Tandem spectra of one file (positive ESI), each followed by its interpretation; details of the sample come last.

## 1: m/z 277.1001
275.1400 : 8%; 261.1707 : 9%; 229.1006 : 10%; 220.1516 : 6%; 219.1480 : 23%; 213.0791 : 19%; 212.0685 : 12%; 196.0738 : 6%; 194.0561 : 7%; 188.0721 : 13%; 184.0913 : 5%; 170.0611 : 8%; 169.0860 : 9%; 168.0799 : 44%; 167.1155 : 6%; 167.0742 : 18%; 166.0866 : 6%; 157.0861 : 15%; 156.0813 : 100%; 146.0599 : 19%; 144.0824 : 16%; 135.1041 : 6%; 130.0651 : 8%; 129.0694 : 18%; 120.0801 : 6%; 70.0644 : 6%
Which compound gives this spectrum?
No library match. No formula scored well. Small ions: 166.0866 C9H12NO2+, 156.0813 C11H10N+, 130.0651 C9H8N+, 129.0694 C10H9+. tR 3.4 min.

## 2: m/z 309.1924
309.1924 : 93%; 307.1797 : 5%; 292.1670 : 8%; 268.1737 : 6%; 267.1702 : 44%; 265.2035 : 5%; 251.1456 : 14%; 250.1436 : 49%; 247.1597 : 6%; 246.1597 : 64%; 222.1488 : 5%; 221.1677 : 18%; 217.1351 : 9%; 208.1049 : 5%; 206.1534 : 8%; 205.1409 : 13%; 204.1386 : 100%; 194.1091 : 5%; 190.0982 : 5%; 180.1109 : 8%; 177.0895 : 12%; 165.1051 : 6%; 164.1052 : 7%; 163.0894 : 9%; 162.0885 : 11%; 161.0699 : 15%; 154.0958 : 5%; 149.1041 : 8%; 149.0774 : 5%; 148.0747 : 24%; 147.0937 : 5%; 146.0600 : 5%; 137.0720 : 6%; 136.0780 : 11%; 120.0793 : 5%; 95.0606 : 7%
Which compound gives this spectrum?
Tentative composition C15H25N4O3+. tR 3.8 min.
Annotated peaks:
309.1924 = C15H25N4O3+ (precursor)
267.1702 = C14H23N2O3+ (loss of CH2N2)
265.2035 = C14H25N4O+ (loss of CO2)
250.1436 = C14H20NO3+ (loss of CH5N3)
246.1597 = C14H20N3O+ (loss of CH5NO2)
222.1488 = C13H20NO2+ (loss of C2H5N3O)
206.1534 = C13H20NO+
204.1386 = C13H18NO+
190.0982 = C10H12N3O+
177.0895 = C9H11N3O+•
149.1041 = C4H13N4O2+
146.0600 = C9H8NO+
137.0720 = C7H9N2O+
95.0606 = C5H7N2+

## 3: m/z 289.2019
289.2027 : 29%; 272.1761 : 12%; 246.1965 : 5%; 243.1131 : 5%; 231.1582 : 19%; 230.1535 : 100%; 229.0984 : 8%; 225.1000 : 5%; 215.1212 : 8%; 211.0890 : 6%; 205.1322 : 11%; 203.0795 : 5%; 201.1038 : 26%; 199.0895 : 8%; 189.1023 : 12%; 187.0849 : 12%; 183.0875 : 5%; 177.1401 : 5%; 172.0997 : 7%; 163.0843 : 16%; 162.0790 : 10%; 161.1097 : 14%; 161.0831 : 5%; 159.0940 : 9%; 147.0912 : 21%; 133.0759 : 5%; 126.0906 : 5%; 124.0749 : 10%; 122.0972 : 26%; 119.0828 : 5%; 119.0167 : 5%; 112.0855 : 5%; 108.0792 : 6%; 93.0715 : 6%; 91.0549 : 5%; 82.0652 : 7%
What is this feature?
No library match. Tentative formulas, best first: C16H25N4O+ (score 0.56, explains 43%). The first would be C16H24N4O as [M+H]+. Under C16H25N4O+: fragment formulas: 272.1761 C16H22N3O+, 246.1965 C15H24N3+, 230.1535 C15H20NO+, 189.1023 C11H13N2O+, 161.0831 C8H9N4+, 147.0912 C9H11N2+, 133.0759 C8H9N2+, 126.0906 C7H12NO+, 124.0749 C7H10NO+, 122.0972 C8H12N+, 91.0549 C7H7+, 82.0652 C5H8N+. Precursor loses NH3 to 272.1761. tR 4.0 min.

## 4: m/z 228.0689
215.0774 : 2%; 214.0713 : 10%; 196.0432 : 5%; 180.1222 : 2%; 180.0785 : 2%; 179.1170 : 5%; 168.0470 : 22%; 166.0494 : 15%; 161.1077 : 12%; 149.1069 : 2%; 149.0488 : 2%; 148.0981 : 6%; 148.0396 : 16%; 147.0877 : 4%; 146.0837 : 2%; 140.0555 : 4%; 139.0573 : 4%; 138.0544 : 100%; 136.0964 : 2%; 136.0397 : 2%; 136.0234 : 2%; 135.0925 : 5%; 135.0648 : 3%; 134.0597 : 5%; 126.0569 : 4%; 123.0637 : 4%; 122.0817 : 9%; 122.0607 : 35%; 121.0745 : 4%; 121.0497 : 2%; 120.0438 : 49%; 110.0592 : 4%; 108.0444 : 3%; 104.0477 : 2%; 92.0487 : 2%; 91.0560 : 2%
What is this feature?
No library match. Tentative formulas, best first: C10H14NO3S+ (score 0.76, explains 59%). The first would be C10H13NO3S as [M+H]+. Under C10H14NO3S+: assigned ions: 196.0432 C9H10NO2S+, 168.0470 C8H10NOS+, 166.0494 C8H8NO3+, 148.0396 C8H6NO2+, 138.0544 C7H8NO2+, 134.0597 C8H8NO+, 122.0607 C7H8NO+, 120.0438 C7H6NO+, 110.0592 C6H8NO+. Precursor loses C2H4O2 to 168.0470. tR 4.0 min.

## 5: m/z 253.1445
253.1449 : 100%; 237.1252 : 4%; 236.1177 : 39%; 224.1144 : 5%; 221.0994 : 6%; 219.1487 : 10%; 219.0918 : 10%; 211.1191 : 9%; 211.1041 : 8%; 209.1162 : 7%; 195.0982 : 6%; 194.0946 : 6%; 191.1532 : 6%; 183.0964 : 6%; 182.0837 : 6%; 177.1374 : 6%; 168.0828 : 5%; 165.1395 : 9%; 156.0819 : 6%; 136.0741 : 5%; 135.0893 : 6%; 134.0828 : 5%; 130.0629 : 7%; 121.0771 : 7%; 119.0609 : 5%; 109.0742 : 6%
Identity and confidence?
Composition C15H17N4+; not identified further. This scan alone may not settle the call. tR 4.1 min.

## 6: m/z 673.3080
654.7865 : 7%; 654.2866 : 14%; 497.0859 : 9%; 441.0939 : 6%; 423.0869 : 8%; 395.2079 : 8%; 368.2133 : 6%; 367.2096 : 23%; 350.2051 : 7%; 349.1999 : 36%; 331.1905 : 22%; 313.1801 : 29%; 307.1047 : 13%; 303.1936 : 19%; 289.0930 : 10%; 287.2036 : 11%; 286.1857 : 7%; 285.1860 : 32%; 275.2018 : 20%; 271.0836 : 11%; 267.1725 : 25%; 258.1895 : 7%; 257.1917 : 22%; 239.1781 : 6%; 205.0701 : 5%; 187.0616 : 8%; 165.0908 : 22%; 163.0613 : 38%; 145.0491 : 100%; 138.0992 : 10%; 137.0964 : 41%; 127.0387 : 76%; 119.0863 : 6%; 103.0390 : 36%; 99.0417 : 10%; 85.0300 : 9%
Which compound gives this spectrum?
Likely formula C32H48O15 ([M+H]+, ion C32H49O15+). tR 4.2 min.
Annotated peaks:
654.2866 = C32H46O14+•
395.2079 = C21H31O7+
349.1999 = C20H29O5+
331.1905 = C20H27O4+
313.1801 = C20H25O3+
289.0930 = C12H17O8+
285.1860 = C19H25O2+
205.0701 = C8H13O6+
165.0908 = C10H13O2+
145.0491 = C6H9O4+
137.0964 = C9H13O+
127.0387 = C6H7O3+
119.0863 = C9H11+
103.0390 = C4H7O3+

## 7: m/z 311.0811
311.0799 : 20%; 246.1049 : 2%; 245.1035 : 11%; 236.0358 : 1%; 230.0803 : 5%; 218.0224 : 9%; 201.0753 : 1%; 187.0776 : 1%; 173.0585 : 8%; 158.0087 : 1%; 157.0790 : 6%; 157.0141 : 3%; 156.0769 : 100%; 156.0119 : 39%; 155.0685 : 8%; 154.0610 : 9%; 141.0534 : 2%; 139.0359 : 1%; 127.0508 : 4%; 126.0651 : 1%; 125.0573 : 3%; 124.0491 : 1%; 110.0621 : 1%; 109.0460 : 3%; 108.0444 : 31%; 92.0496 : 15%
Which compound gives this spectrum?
Likely Sulfadimethoxine, COc1cc(NS(=O)(=O)c2ccc(N)cc2)nc(OC)n1 (C12H14N4O4S, [M+H]+). Likely class: Benzene and substituted derivatives. tR 4.3 min.
Annotated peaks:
311.0799 = C12H15N4O4S+ (precursor)
245.1035 = C12H13N4O2+ (loss of H2O2S)
218.0224 = C6H8N3O4S+ (piece *S(=O)(=O)Nc1cc(OC)nc(OC)n1)
156.0769 = C6H10N3O2+ (piece *Nc1cc(OC)nc(OC)n1)
156.0119 = C6H6NO2S+ (piece *S(=O)(=O)c1ccc(N)cc1)
154.0610 = C6H8N3O2+ (piece *Nc1cc(OC)nc(OC)n1)
127.0508 = C5H7N2O2+
108.0444 = C6H6NO+
92.0496 = C6H6N+ (piece *c1ccc(N)cc1)
Possible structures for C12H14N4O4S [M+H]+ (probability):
0.79 Sulfadimethoxine, COc1cc(NS(=O)(=O)c2ccc(N)cc2)nc(OC)n1
0.09 sulphamoprine, COc1cc(OC)nc(NS(=O)(=O)c2ccc(N)cc2)n1
0.05 Sulfadoxine, COc1ncnc(NS(=O)(=O)c2ccc(N)cc2)c1OC
0.07 none of these

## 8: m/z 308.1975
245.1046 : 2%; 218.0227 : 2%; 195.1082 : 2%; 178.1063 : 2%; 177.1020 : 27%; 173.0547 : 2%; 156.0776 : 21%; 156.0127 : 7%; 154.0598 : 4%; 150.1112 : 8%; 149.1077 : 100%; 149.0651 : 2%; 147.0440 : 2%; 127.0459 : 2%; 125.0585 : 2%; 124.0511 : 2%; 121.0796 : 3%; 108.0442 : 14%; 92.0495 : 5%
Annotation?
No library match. Tentative formulas, best first: C16H26N3O3+ (score 0.63, explains 62%). The first would be C16H25N3O3 as [M+H]+. Under C16H26N3O3+: peaks explained: 177.1020 C10H13N2O+, 156.0776 C6H10N3O2+, 149.1077 C9H13N2+, 108.0442 C6H6NO+, 92.0495 C6H6N+. tR 4.4 min.

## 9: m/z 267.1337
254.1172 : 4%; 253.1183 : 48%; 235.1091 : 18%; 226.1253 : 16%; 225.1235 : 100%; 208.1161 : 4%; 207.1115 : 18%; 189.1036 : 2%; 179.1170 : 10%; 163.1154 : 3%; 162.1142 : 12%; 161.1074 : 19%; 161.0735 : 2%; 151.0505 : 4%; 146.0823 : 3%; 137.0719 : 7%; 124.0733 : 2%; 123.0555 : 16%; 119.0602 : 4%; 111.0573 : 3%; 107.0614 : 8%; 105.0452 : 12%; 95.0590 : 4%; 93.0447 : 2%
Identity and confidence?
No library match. Tentative formulas, best first: C13H19N2O4+ (score 0.15, explains 48%). Precursor loses C2H2O to 225.1235, C2H4O2 to 207.1115. Small ions: 161.1074 C10H13N2+, 123.0555 C6H7N2O+, 105.0452 C6H5N2+. tR 4.5 min.

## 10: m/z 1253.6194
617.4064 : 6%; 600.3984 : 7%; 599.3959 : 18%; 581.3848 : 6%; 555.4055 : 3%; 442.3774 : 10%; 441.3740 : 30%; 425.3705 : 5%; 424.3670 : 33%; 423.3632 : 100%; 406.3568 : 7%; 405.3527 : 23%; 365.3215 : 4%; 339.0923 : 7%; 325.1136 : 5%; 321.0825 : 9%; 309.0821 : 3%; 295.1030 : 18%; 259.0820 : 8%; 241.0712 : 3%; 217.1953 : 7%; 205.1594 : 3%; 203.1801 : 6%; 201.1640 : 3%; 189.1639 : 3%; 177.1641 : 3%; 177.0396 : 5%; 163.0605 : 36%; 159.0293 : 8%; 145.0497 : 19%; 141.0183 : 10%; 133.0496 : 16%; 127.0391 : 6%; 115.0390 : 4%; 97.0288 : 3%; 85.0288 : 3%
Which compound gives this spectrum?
[M+H]+ of C59H96O28; a weak lead is CC1(C)CC(OC2OCC(O)C(O)C2OC2OC(CO)C(O)C(O)C2O)C2(C)CCC3(C)C(=CCC4C5(C)CCC(OC6OC(C(=O)O)C(O)C(O)C6OC6OC(CO)C(O)C(O)C6OC6OC(CO)C(O)C(O)C6O)C(C)(CO)C5CCC43C)C2C1 or something close to it. tR 4.5 min.
Annotated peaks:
441.3740 = C30H49O2+
423.3632 = C30H47O+
405.3527 = C30H45+
339.0923 = C12H19O11+
325.1136 = C12H21O10+
321.0825 = C12H17O10+
295.1030 = C11H19O9+
259.0820 = C11H15O7+
217.1953 = C16H25+
203.1801 = C15H23+
177.0396 = C6H9O6+
163.0605 = C6H11O5+
159.0293 = C6H7O5+
145.0497 = C6H9O4+
141.0183 = C6H5O4+
133.0496 = C5H9O4+
127.0391 = C6H7O3+

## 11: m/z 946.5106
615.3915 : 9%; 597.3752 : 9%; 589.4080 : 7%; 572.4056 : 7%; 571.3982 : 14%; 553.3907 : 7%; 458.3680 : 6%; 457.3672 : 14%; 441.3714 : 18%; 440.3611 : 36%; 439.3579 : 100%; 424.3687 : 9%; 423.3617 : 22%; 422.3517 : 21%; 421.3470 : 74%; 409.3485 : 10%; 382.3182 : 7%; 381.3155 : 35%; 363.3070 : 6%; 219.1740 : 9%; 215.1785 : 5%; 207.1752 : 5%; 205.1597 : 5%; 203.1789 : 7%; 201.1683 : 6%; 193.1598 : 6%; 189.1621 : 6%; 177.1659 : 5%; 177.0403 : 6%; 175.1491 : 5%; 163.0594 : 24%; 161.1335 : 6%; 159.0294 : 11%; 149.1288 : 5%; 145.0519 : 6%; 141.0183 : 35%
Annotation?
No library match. No formula scored well. Small ions: 149.1288 C6H17N2O2+, 141.0183 C6H5O4+. tR 4.8 min.

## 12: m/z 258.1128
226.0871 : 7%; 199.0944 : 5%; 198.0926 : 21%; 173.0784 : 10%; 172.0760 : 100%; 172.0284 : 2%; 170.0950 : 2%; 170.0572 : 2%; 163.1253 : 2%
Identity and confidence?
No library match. Tentative formulas, best first: C15H16NO3+ (score 0.85, explains 44%). The first would be C15H15NO3 as [M+H]+. Under C15H16NO3+: assigned ions: 226.0871 C14H12NO2+, 172.0760 C11H10NO+. Precursor loses C2H4O2 to 198.0926. tR 5.2 min.

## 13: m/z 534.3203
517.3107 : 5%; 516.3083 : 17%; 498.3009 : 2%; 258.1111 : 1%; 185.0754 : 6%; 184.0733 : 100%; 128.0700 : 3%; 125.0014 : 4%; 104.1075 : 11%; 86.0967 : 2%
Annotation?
A weak lead: LPC 18:3;O, C26H48NO8P, [M+H]+. tR 5.5 min.
Annotated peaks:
516.3083 = C26H47NO7P+ (loss of H2O)
184.0733 = C5H15NO4P+
104.1075 = C5H14NO+

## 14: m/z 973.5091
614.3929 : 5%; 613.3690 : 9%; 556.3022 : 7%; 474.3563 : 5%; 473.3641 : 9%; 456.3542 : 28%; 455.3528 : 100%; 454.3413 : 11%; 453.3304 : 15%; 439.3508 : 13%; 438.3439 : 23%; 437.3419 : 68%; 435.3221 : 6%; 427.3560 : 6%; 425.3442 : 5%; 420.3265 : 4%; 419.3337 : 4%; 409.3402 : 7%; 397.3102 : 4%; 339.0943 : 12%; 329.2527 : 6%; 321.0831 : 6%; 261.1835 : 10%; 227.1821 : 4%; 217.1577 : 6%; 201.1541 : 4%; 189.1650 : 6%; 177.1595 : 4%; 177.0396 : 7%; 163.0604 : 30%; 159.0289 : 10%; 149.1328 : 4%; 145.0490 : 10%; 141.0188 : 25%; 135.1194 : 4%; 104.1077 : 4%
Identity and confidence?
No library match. No formula scored well. Small ions: 163.0604 C6H11O5+, 159.0289 C6H7O5+, 141.0188 C6H5O4+. Possible markers: 163.0604 (hexose oxonium). tR 5.5 min.

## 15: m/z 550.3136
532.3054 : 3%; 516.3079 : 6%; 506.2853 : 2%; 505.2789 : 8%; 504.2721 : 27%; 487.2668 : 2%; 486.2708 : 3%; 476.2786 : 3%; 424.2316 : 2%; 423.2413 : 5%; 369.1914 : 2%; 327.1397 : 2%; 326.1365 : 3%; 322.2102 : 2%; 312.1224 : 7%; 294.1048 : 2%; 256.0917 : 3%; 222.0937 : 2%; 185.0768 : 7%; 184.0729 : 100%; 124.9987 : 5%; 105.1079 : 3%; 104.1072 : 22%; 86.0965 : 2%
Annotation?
Likely formula C26H48NO9P ([M+H]+, ion C26H49NO9P+). Likely class: Glycerophospholipids. tR 5.7 min.
Annotated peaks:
504.2721 = C24H43NO8P+ (loss of C2H6O)
184.0729 = C5H15NO4P+
104.1072 = C5H14NO+

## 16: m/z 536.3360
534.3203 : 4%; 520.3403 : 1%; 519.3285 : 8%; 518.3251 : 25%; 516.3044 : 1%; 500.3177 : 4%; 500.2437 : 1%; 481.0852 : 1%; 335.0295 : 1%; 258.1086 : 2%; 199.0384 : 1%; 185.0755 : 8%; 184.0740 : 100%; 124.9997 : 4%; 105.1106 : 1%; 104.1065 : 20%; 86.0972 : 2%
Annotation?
Likely formula C26H50NO8P ([M+H]+, ion C26H51NO8P+). tR 5.8 min.
Annotated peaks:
518.3251 = C26H49NO7P+ (loss of H2O)
184.0740 = C5H15NO4P+
104.1065 = C5H14NO+

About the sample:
Source given for the study: food metagenome
Instrument: maXis
Study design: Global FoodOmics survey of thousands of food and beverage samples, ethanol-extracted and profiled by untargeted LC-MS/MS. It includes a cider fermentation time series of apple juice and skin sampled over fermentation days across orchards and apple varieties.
Extract: ethanol-water
Method: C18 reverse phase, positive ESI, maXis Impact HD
Material: food
Study: GFOP - Food - Plate1-26;28
